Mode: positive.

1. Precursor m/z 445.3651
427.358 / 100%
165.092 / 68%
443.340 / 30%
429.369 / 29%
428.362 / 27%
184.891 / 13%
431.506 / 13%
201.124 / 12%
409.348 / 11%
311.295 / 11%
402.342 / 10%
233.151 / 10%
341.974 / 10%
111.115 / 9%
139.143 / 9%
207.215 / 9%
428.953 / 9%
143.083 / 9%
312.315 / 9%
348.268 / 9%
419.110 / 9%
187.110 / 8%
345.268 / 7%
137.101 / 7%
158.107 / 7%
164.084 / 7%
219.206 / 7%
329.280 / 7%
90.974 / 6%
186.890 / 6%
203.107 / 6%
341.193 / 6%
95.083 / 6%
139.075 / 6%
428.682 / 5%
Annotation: Composition C29H49O3+; not identified further. A better scan would help confirm this. RT = 485 s

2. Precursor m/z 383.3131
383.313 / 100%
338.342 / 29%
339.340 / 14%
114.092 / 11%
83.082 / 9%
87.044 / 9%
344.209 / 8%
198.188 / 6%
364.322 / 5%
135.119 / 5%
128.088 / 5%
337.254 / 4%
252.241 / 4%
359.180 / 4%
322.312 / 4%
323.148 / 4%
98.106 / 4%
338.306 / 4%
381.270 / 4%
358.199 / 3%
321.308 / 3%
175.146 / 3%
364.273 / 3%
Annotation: Ion formula probably C21H44NaO4+. Another ion of the same compound would help confirm this. RT = 461 s

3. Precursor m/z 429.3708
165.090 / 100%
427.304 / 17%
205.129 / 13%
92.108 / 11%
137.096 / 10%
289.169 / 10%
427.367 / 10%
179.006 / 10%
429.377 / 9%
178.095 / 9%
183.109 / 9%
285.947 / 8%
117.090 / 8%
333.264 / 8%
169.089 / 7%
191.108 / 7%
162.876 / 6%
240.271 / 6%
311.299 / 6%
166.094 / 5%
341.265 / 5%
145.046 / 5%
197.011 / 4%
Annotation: Composition C29H49O2+; not identified further. A better scan would help confirm this. Confidence 0.95. RT = 487 s.
Peak assignments: 137.096 C9H13O+; 165.090 C10H13O2+; 429.377 C29H49O2+ precursor

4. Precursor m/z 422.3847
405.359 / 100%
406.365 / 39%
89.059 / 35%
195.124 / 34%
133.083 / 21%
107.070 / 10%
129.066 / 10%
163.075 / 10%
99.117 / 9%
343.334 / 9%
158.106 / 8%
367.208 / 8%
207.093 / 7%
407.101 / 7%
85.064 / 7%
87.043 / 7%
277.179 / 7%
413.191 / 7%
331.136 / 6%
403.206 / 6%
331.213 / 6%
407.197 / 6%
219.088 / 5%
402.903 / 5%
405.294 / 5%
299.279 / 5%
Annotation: Ion formula probably C23H52NO5+. A better scan would help confirm this. RT = 460 s

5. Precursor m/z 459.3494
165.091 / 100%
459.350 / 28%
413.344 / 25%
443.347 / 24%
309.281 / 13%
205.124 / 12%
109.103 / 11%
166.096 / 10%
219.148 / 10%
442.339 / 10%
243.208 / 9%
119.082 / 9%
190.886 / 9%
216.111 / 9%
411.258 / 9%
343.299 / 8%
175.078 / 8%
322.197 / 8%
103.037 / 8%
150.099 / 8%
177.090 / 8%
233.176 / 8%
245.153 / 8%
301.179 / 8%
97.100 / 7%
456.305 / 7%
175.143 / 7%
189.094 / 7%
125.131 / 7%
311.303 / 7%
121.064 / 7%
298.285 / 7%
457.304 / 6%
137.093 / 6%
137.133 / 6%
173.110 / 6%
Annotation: Neutral losses: CH2O2 to 413.344. Small ions: 165.091 C10H13O2+, 137.133 C10H17+. No formula scored well. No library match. RT = 466 s

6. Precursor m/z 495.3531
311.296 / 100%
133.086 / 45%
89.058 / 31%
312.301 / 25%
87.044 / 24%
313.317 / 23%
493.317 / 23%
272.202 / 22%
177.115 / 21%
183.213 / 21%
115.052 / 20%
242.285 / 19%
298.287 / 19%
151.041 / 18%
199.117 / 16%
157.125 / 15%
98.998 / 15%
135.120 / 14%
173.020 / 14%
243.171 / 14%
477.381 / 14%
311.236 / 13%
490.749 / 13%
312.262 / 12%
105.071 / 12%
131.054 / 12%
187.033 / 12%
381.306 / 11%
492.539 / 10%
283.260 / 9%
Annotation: Ion formula probably C24H52N2O6P+. A better scan would help confirm this. RT = 473 s

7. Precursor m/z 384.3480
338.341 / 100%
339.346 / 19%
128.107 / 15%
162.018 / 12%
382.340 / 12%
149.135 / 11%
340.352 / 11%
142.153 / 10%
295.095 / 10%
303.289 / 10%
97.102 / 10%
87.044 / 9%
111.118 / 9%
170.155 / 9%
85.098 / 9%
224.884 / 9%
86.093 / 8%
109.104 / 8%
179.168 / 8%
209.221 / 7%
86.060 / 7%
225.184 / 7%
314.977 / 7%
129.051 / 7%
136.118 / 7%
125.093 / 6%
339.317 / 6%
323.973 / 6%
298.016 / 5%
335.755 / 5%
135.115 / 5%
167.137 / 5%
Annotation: Ion formula probably C23H46NO3+. Confidence 0.61. RT = 463 s.
Peak assignments: 86.060 C4H8NO+; 87.044 C4H7O2+; 111.118 C8H15+; 128.107 C7H14NO+; 225.184 C14H25O2+; 303.289 C18H39O3+ (loss of C5H7N); 338.341 C22H44NO+ (loss of CH2O2)

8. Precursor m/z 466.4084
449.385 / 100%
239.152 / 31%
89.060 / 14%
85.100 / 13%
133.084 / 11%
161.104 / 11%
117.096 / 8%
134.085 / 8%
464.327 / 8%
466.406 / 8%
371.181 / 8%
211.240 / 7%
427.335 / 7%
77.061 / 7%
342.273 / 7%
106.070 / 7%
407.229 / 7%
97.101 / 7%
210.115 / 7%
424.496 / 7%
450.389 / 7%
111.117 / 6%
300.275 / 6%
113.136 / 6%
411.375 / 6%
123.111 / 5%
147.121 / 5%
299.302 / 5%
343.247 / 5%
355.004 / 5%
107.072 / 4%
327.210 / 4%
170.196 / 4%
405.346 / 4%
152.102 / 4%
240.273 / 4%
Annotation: Composition C25H56NO6+; not identified further. A better scan would help confirm this. RT = 460 s

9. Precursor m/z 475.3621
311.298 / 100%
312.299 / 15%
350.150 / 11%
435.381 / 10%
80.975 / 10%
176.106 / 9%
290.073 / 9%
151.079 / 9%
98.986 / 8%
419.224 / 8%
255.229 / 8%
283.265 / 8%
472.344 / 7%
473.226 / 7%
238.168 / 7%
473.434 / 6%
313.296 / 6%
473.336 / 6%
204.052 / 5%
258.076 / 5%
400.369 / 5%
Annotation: Ion formula probably C26H51O7+. RT = 482 s

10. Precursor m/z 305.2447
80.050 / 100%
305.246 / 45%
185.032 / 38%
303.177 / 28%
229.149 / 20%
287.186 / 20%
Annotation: Composition C18H34NaO2+; not identified further. Another ion of the same compound would help confirm this. RT = 462 s

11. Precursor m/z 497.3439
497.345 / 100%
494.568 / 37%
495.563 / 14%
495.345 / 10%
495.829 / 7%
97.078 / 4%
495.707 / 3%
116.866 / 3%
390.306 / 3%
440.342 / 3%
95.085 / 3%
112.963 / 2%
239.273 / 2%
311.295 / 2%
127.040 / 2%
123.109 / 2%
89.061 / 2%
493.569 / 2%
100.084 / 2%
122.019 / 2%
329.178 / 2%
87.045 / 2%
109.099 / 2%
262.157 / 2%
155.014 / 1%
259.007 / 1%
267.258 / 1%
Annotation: Ion formula probably C26H50NaO7+. Another ion of the same compound would help confirm this. RT = 481 s

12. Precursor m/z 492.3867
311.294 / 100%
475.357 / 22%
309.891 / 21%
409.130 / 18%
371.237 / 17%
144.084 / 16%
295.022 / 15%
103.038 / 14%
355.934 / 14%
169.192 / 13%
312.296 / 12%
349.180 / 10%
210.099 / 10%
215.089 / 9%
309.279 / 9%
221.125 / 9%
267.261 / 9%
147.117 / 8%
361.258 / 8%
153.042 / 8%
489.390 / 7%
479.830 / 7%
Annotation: Ion formula probably C26H54NO7+. A better scan would help confirm this. RT = 483 s

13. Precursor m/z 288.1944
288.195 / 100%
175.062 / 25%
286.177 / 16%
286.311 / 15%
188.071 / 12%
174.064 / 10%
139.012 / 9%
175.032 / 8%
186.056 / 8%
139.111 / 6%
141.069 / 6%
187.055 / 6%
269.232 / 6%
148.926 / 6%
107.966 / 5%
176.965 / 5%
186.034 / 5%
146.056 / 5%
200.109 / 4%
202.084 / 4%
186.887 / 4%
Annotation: Ion formula probably C18H26NO2+. A better scan would help confirm this. RT = 486 s

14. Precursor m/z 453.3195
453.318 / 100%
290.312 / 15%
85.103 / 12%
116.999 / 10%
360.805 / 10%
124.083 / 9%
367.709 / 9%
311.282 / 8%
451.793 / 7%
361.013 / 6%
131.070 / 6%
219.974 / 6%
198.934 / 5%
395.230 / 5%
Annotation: Ion formula probably C24H46NaO6+. A better scan would help confirm this. RT = 481 s

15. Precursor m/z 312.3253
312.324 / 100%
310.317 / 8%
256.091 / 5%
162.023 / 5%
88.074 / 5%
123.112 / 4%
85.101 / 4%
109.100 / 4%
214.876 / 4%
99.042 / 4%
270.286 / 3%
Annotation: Composition C20H42NO+; not identified further. A better scan would help confirm this. RT = 483 s

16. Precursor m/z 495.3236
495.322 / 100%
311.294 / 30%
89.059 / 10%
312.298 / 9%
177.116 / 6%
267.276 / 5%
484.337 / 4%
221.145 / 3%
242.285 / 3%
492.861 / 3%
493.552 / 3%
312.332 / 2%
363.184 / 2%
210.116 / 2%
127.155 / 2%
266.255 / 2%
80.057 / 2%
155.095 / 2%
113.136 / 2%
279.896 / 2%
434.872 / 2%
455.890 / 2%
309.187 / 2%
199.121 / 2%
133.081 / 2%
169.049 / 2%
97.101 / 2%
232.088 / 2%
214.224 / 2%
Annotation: Small ions: 97.101 C7H13+, 89.059 C4H9O2+. No formula scored well. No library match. RT = 476 s

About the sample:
Organism or sample type: Homo sapiens
MS platform: maXis impact HD
Preparation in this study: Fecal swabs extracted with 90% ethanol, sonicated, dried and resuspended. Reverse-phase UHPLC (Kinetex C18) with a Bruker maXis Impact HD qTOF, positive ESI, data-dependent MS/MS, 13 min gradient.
Material: stool (fecal swab)
Extract: 90% ethanol-water
Method: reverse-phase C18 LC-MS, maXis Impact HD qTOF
Project: American Gut Phase 1 - Metabolomics
Keywords: human, stool, fecal, metabolome
MassIVE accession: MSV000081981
